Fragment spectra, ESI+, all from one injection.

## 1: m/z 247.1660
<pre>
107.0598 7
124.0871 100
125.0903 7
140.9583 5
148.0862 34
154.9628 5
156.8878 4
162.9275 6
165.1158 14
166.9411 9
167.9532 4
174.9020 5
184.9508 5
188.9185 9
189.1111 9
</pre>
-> Best ion formula, uncertain: C12H19N6+. The call may need more than this one scan. Estimated probability 0.53. tR 0.6 min.
Peaks: 107.0598 C6H7N2+ | 124.0871 C6H10N3+ | 148.0862 C8H10N3+ (C4H9N3 lost)

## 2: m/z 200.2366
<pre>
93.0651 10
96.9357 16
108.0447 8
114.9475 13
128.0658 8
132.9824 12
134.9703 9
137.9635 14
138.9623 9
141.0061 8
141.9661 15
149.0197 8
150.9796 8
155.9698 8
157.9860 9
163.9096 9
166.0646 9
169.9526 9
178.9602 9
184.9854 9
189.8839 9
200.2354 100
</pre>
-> Best ion formula, uncertain: C13H30N+. tR 2.0 min.

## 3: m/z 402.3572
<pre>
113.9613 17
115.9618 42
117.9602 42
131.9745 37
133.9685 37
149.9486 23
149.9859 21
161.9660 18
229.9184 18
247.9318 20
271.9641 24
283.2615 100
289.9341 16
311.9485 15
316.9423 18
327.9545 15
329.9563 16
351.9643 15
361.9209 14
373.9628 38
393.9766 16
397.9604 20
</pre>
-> Best ion formula, uncertain: C23H48NO4+. Much of the strong signal is not assigned to this ion. tR 2.4 min.

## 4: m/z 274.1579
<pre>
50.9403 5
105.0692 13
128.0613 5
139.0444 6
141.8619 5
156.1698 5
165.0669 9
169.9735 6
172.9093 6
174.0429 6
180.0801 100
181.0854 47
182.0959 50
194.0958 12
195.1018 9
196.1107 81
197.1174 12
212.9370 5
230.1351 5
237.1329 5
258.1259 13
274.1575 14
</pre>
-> C20H20N+; most likely C20H19N as [M+H]+. No structure assigned. Likely class: Benzene and substituted derivatives. A better scan would help confirm this. Estimated probability 0.93. tR 2.6 min.
Peaks: 105.0692 C8H9+ | 180.0801 C13H10N+ (C7H10 lost) | 182.0959 C13H12N+ (C7H8 lost) | 194.0958 C14H12N+ (C6H8 lost) | 196.1107 C14H14N+ (C6H6 lost) | 258.1259 C19H16N+ (CH4 lost) | 274.1575 C20H20N+ (precursor)

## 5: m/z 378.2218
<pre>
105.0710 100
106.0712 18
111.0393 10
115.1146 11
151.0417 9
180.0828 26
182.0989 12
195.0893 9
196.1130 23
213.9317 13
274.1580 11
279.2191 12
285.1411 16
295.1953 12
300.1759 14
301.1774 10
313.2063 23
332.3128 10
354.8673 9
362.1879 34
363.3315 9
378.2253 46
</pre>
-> Losses from the precursor: C6H6 to 300.1759. Tentative formulas, best first: C18H37NO3PS+ (score 0.39, explains 75%). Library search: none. tR 2.8 min.

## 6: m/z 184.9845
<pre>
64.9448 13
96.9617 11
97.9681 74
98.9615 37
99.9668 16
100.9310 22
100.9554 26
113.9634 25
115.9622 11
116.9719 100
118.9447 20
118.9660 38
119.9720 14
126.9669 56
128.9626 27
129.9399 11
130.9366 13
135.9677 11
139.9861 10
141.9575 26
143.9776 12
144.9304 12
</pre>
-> Likely inorganic or metal-containing ion. Estimated probability 0.80. tR 3.4 min.

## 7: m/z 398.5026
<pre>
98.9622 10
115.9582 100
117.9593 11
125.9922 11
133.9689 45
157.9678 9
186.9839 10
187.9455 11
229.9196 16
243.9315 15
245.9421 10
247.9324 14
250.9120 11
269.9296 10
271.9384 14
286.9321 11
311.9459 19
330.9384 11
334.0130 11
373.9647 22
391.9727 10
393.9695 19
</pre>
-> Likely inorganic or metal-containing ion. A better scan would help confirm this. Estimated probability 0.78. tR 5.3 min.

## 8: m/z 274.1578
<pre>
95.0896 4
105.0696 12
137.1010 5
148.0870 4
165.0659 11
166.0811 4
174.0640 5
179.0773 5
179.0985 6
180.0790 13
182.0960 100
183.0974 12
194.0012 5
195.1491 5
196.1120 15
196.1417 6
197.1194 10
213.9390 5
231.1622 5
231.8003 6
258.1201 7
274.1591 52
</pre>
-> Best ion formula, uncertain: C20H20N+. Estimated probability 0.61. tR 6.5 min.
Peaks: 105.0696 C8H9+ | 180.0790 C13H10N+ (C7H10 lost) | 182.0960 C13H12N+ (C7H8 lost) | 196.1120 C14H14N+ (C6H6 lost) | 274.1591 C20H20N+ (precursor)

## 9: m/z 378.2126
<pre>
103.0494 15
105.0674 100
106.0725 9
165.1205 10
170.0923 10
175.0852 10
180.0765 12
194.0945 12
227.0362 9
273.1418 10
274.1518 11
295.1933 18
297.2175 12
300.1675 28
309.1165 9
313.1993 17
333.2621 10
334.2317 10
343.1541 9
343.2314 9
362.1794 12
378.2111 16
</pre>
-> Losses from the precursor: C6H6 to 300.1675. No formula scored well. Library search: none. tR 6.8 min.

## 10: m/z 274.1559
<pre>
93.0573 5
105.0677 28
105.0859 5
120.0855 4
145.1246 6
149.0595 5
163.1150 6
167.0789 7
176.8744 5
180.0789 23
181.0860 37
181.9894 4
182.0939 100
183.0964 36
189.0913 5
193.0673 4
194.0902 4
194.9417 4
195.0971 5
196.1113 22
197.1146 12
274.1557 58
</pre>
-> The ion is C20H20N+. A better scan would help confirm this. Much of the strong signal is not assigned to this ion. tR 10.5 min.

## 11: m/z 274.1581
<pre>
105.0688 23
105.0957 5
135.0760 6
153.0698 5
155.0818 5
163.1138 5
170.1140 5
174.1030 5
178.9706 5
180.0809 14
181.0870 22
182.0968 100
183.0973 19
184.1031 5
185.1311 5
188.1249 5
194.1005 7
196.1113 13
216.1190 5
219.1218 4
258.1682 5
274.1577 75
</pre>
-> C20H20N+; most likely C20H19N as [M+H]+. No structure assigned. Estimated probability 0.84. tR 18.5 min.
Peaks: 105.0688 C8H9+ | 153.0698 C12H9+ | 180.0809 C13H10N+ (C7H10 lost) | 182.0968 C13H12N+ (C7H8 lost) | 185.1311 C14H17+ (C6H3N lost) | 196.1113 C14H14N+ (C6H6 lost) | 274.1577 C20H20N+ (precursor)
Candidates for C20H19N [M+H]+, with the chance of each: 4-methyl-N-(4-methylphenyl)-N-phenylaniline, Cc1ccc(N(c2ccccc2)c2ccc(C)cc2)cc1 (0.29) | 3-methyl-N-(3-methylphenyl)-N-phenylaniline, Cc1cccc(N(c2ccccc2)c2cccc(C)c2)c1 (0.04) | 2-[(3-methylphenyl)methyl]-N-phenylaniline, Cc1cccc(Cc2ccccc2Nc2ccccc2)c1 (0.03) | something else (0.64)

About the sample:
Instrument: maXis
Method: organic extract, maXis
Run type: blank
Project: Human dataset
Keywords: Human, Gastrointestinal tract
